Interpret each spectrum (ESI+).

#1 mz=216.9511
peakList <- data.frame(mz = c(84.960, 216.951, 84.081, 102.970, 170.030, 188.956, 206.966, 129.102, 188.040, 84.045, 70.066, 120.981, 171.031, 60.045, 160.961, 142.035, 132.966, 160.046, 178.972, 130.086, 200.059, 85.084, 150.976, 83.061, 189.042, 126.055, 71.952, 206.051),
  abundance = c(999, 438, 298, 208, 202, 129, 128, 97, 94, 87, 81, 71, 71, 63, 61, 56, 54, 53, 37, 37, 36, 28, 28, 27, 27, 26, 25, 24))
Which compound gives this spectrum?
Likely inorganic or metal-containing ion. A better scan would help confirm this. Confidence 0.78. Observed at 13 s.

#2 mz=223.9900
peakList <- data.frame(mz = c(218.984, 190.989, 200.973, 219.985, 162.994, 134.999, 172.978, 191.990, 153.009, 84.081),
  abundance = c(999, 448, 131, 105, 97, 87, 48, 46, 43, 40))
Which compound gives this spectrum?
Likely metal adduct ion. Confidence 0.58. Observed at 12 s.

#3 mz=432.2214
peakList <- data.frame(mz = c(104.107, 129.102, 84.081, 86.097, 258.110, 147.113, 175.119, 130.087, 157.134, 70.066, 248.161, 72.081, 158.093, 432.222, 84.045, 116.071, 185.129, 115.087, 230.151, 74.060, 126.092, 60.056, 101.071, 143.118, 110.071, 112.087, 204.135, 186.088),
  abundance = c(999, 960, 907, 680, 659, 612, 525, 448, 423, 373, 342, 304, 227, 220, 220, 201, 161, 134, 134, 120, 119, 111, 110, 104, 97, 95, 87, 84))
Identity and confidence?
Small ions: 158.093 C6H12N3O2+, 157.134 C8H17N2O+, 147.113 C6H15N2O2+, 143.118 C7H15N2O+, 130.087 C6H12NO2+, 129.102 C6H13N2O+, 126.092 C7H12NO+, 116.071 C5H10NO2+, 115.087 C5H11N2O+, 112.087 C5H10N3+, 110.071 C5H8N3+, 104.107 C5H14NO+, 101.071 C4H9N2O+, 86.097 C5H12N+, 84.081 C5H10N+, 84.045 C4H6NO+, 74.060 C3H8NO+, 72.081 C4H10N+, 70.066 C4H8N+. Observed at 17 s.

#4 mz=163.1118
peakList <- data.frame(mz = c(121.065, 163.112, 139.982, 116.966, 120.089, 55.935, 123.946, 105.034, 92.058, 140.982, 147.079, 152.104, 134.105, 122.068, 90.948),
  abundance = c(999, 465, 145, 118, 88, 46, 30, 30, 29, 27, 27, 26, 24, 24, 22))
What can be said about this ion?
C11H15O+; most likely C11H14O as [M+H]+. No structure assigned. Confidence 0.89. Observed at 3 s.
Fragment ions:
121.065 C8H9O+ loss of C3H6
163.112 C11H15O+ (precursor)
Possible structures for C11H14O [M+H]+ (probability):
4'-Isopropylacetophenone, CC(=O)c1ccc(C(C)C)cc1 44%
something else 56%

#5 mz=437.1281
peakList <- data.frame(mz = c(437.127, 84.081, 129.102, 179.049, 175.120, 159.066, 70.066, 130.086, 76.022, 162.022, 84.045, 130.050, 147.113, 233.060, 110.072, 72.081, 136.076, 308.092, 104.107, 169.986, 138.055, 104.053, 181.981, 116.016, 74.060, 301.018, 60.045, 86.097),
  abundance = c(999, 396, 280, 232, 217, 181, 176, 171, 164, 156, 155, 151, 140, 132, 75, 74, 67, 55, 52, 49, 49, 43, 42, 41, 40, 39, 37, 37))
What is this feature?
Small ions: 147.113 C6H15N2O2+, 138.055 C7H8NO2+, 136.076 C8H10NO+, 130.086 C6H12NO2+, 130.050 C5H8NO3+, 129.102 C6H13N2O+, 104.107 C5H14NO+, 86.097 C5H12N+, 84.081 C5H10N+, 84.045 C4H6NO+, 74.060 C3H8NO+, 72.081 C4H10N+, 70.066 C4H8N+, 60.045 C2H6NO+. Tentative formulas, best first: C22H21N4O4S+, score 0.36. Observed at 18 s.

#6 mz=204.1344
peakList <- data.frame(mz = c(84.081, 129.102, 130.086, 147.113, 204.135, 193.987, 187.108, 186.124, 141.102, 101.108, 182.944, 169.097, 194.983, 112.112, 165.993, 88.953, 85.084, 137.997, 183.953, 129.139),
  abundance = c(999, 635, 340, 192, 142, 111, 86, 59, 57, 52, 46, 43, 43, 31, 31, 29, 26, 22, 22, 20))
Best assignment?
Likely GK dipeptide, NCCCCC(NC(=O)CN)C(=O)O or a close isomer (C8H17N3O3, [M+H]+). Likely class: Carboxylic acids and derivatives. Confidence 0.74. Observed at 12 s.
Fragment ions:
84.081 C5H10N+
101.108 C5H13N2+
129.102 C6H13N2O+ loss of C2H5NO2
130.086 C6H12NO2+ loss of C2H6N2O
141.102 C7H13N2O+ loss of CH5NO2
147.113 C6H15N2O2+ loss of C2H3NO
169.097 C8H13N2O2+ loss of H2O + NH3
186.124 C8H16N3O2+ loss of H2O
187.108 C8H15N2O3+ loss of NH3
204.135 C8H18N3O3+ (precursor)
Possible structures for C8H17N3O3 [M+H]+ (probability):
GK dipeptide, NCCCCC(NC(=O)CN)C(=O)O 74%
something else 26%

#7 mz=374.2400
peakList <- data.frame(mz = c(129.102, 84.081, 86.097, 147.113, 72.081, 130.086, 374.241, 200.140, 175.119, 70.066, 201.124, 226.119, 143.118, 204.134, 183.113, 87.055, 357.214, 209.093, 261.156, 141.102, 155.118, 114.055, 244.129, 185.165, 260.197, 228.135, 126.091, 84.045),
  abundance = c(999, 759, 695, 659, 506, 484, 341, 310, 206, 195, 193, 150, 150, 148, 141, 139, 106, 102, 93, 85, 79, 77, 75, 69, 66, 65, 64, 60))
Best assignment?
[M+H]+ of C16H31N5O5; a weak lead is asparagylleucyllysine, CC(C)CC(NC(=O)C(N)CC(N)=O)C(=O)NC(CCCCN)C(=O)O or something close to it. Likely class: Polypeptides. Confidence 0.52. Observed at 15 s.
Fragment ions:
70.066 C4H8N+
72.081 C4H10N+
84.045 C4H6NO+
84.081 C5H10N+
86.097 C5H12N+
87.055 C3H7N2O+
114.055 C5H8NO2+
126.091 C7H12NO+
129.102 C6H13N2O+
130.086 C6H12NO2+
141.102 C7H13N2O+
143.118 C7H15N2O+
147.113 C6H15N2O2+
155.118 C8H15N2O+
175.119 C6H15N4O2+
183.113 C9H15N2O2+
185.165 C10H21N2O+
200.140 C9H18N3O2+
201.124 C9H17N2O3+
204.134 C8H18N3O3+
226.119 C10H16N3O3+
228.135 C10H18N3O3+
244.129 C10H18N3O4+
260.197 C12H26N3O3+
261.156 C10H21N4O4+
357.214 C16H29N4O5+ loss of NH3
374.241 C16H32N5O5+ (precursor)
Possible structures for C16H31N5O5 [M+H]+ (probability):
asparagylleucyllysine, CC(C)CC(NC(=O)C(N)CC(N)=O)C(=O)NC(CCCCN)C(=O)O 21%
asparagylisoleucyllysine, CCC(C)C(NC(=O)C(N)CC(N)=O)C(=O)NC(CCCCN)C(=O)O 7%
something else 72%

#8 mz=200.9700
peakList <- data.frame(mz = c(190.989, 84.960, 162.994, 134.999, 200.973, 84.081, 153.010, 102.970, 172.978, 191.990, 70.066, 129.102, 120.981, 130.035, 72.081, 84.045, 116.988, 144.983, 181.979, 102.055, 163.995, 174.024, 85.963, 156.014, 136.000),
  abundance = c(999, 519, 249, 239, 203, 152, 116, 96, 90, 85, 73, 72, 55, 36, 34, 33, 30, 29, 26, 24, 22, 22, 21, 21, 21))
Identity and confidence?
Unassigned. Observed at 13 s.

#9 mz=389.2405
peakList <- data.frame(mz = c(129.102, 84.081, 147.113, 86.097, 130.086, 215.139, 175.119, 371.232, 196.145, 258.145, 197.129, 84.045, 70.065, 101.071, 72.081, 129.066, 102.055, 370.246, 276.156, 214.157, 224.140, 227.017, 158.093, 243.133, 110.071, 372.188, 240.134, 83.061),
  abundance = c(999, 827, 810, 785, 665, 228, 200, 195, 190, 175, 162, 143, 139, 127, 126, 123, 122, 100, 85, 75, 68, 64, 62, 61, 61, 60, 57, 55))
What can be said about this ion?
[M+H]+ of C17H32N4O6; a weak lead is glutamylleucyllysine, CC(C)CC(NC(=O)C(N)CCC(=O)O)C(=O)NC(CCCCN)C(=O)O or something close to it. Likely class: Polypeptides. Confidence 0.52. Observed at 17 s.
Fragment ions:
70.065 C4H8N+
72.081 C4H10N+
83.061 C4H7N2+
84.045 C4H6NO+
84.081 C5H10N+
86.097 C5H12N+
101.071 C4H9N2O+
102.055 C4H8NO2+
110.071 C5H8N3+
129.066 C5H9N2O2+
129.102 C6H13N2O+
130.086 C6H12NO2+
147.113 C6H15N2O2+
158.093 C6H12N3O2+
175.119 C6H15N4O2+
196.145 C10H18N3O+
197.129 C10H17N2O2+
215.139 C10H19N2O3+
224.140 C11H18N3O2+
240.134 C11H18N3O3+
258.145 C11H20N3O4+
276.156 C11H22N3O5+
Possible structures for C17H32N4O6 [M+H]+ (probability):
glutamylleucyllysine, CC(C)CC(NC(=O)C(N)CCC(=O)O)C(=O)NC(CCCCN)C(=O)O 21%
leucylglutamyllysine, CC(C)CC(N)C(=O)NC(CCC(=O)O)C(=O)NC(CCCCN)C(=O)O 9%
glutamylisoleucyllysine, CCC(C)C(NC(=O)C(N)CCC(=O)O)C(=O)NC(CCCCN)C(=O)O 6%
IEK, CCC(C)C(N)C(=O)NC(CCC(=O)O)C(=O)NC(CCCCN)C(=O)O 4%
something else 60%

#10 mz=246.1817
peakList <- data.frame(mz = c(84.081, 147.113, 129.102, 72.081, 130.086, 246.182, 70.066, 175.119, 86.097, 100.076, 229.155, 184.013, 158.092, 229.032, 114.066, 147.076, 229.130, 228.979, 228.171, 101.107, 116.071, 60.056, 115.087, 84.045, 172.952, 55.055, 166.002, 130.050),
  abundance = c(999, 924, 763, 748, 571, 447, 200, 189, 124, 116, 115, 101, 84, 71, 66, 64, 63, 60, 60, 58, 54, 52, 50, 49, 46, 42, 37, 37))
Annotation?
[M+H]+ of C11H23N3O3; a weak lead is Valyllysine, CC(C)C(N)C(=O)NC(CCCCN)C(=O)O or something close to it. Likely class: Carboxylic acids and derivatives. Confidence 0.59. Observed at 14 s.
Fragment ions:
55.055 C4H7+
70.066 C4H8N+
72.081 C4H10N+
84.045 C4H6NO+
84.081 C5H10N+
86.097 C5H12N+
100.076 C5H10NO+
101.107 C5H13N2+
114.066 C4H8N3O+
115.087 C5H11N2O+
116.071 C5H10NO2+
129.102 C6H13N2O+
130.086 C6H12NO2+
147.076 C5H11N2O3+ loss of C6H13N
147.113 C6H15N2O2+ loss of C5H9NO
158.092 C6H12N3O2+ loss of C5H12O
228.171 C11H22N3O2+ loss of H2O
229.155 C11H21N2O3+ loss of NH3
246.182 C11H24N3O3+ (precursor)
Possible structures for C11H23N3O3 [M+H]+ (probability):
Valyllysine, CC(C)C(N)C(=O)NC(CCCCN)C(=O)O 59%
something else 41%

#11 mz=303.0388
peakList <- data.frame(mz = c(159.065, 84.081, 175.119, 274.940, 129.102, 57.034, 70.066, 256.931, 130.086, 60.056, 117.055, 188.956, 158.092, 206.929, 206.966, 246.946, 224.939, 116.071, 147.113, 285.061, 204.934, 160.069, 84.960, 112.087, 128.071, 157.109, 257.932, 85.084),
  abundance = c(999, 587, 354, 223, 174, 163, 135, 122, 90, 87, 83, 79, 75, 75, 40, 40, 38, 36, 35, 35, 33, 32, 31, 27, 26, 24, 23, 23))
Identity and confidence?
Likely inorganic or metal-containing ion. A better scan would help confirm this. Confidence 0.78. Observed at 12 s.

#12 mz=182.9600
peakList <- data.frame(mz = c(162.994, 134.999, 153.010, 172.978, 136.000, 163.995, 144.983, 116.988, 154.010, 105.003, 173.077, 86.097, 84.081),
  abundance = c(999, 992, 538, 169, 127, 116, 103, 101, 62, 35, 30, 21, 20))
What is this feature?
Probably not a sample metabolite as such: calcium adduct ion, CaC6H2NO2Na+. Confidence 0.59. Observed at 12 s.

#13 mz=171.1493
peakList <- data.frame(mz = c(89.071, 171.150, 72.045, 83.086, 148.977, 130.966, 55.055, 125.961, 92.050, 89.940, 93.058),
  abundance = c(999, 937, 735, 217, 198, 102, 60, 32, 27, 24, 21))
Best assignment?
C9H19N2O+; most likely C9H18N2O as [M+H]+. No structure assigned. Confidence 0.89. Observed at 3 s.
Fragment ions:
55.055 C4H7+
72.045 C3H6NO+ loss of C6H13N
83.086 C6H11+ loss of C3H8N2O
89.071 C3H9N2O+ loss of C6H10
171.150 C9H19N2O+ (precursor)
Possible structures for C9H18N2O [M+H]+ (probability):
3-Cyclohexyl-1,1-dimethylurea, CN(C)C(=O)NC1CCCCC1 28%
something else 72%

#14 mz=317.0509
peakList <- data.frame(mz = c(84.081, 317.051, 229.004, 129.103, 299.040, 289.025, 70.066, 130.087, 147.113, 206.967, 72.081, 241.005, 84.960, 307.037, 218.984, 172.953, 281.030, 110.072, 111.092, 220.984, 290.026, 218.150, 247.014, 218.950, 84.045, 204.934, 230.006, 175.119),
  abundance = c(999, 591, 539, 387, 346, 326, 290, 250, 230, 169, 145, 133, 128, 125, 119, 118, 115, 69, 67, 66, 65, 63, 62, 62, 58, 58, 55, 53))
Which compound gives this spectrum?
Mass differences fit H2O to 299.040, 2 H2O to 281.030. Small ions: 111.092 C6H11N2+, 110.072 C5H8N3+, 84.081 C5H10N+, 84.045 C4H6NO+, 72.081 C4H10N+, 70.066 C4H8N+. Observed at 12 s.

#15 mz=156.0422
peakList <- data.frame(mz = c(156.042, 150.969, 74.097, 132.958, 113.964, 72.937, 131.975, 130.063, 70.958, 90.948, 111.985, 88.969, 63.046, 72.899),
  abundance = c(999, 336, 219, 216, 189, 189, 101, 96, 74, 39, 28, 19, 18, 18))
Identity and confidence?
Likely inorganic or metal-containing ion. A better scan would help confirm this. Confidence 0.78. Observed at 9 s.

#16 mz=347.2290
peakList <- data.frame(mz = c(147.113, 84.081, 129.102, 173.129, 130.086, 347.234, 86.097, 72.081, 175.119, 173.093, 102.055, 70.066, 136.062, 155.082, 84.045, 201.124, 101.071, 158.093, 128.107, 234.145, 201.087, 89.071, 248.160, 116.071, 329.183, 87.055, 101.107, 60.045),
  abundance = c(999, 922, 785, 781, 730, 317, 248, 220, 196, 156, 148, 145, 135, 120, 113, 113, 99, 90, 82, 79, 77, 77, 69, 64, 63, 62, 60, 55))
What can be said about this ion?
[M+H]+ of C15H30N4O5; a weak lead is serylisoleucyllysine, CCC(C)C(NC(=O)C(N)CO)C(=O)NC(CCCCN)C(=O)O or something close to it. Likely class: Polypeptides. Confidence 0.52. Observed at 17 s.
Fragment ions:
60.045 C2H6NO+
70.066 C4H8N+
72.081 C4H10N+
84.045 C4H6NO+
84.081 C5H10N+
86.097 C5H12N+
87.055 C3H7N2O+
89.071 C3H9N2O+
101.071 C4H9N2O+
101.107 C5H13N2+
102.055 C4H8NO2+
116.071 C5H10NO2+
128.107 C7H14NO+
129.102 C6H13N2O+
130.086 C6H12NO2+
147.113 C6H15N2O2+
155.082 C7H11N2O2+
158.093 C6H12N3O2+
173.093 C7H13N2O3+
173.129 C8H17N2O2+
175.119 C6H15N4O2+
201.087 C8H13N2O4+
201.124 C9H17N2O3+
234.145 C9H20N3O4+
Possible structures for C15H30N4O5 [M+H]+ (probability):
isoleucylseryllysine, CCC(C)C(N)C(=O)NC(CO)C(=O)NC(CCCCN)C(=O)O 13%
Leu-Ser-Lys, CC(C)CC(N)C(=O)NC(CO)C(=O)NC(CCCCN)C(=O)O 9%
serylisoleucyllysine, CCC(C)C(NC(=O)C(N)CO)C(=O)NC(CCCCN)C(=O)O 6%
serylleucyllysine, CC(C)CC(NC(=O)C(N)CO)C(=O)NC(CCCCN)C(=O)O 5%
something else 67%

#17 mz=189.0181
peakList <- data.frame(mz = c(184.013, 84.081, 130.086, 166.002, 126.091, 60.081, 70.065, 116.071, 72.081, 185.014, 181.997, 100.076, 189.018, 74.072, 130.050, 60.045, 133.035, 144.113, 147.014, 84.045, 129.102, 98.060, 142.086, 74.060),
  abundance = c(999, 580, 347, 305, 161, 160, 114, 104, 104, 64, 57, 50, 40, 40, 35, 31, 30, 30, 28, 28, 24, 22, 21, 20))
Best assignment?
No annotation. Observed at 14 s.

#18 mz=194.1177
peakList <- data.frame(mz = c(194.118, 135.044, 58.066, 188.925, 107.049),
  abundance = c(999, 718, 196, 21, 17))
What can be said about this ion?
Tentatively (4-carboxyphenyl)methyl-trimethylazanium, C[N+](C)(C)Cc1ccc(C(=O)O)cc1 (C11H16NO2, [M]+). Confidence 0.58. Observed at 3 s.
Fragment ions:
58.066 C3H8N+
135.044 C8H7O2+ loss of C3H9N
194.118 C11H16NO2+ (precursor)
Possible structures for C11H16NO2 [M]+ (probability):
(4-carboxyphenyl)methyl-trimethylazanium, C[N+](C)(C)Cc1ccc(C(=O)O)cc1 58%
(3-carboxyphenyl)methyl-trimethylazanium, C[N+](C)(C)Cc1cccc(C(=O)O)c1 6%
something else 36%

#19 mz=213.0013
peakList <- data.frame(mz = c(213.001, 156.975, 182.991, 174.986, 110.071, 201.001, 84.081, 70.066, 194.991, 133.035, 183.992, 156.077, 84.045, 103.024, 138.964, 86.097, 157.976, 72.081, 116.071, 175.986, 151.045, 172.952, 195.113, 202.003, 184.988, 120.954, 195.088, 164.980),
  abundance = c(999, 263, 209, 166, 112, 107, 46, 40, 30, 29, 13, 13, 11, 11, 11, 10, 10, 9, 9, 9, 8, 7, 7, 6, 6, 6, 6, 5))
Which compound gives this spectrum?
Mass differences fit H2O to 194.991, CH2O to 182.991, HPO3 to 133.035. Observed at 16 s.

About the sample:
Sample origin: Mus musculus
Mass spectrometer: Q Exactive
This injection: material: colon; extract: methanol-water (1:1); method: reverse phase C18, positive ESI, Q Exactive
Title: ABX 3D Mouse Plates 1-16
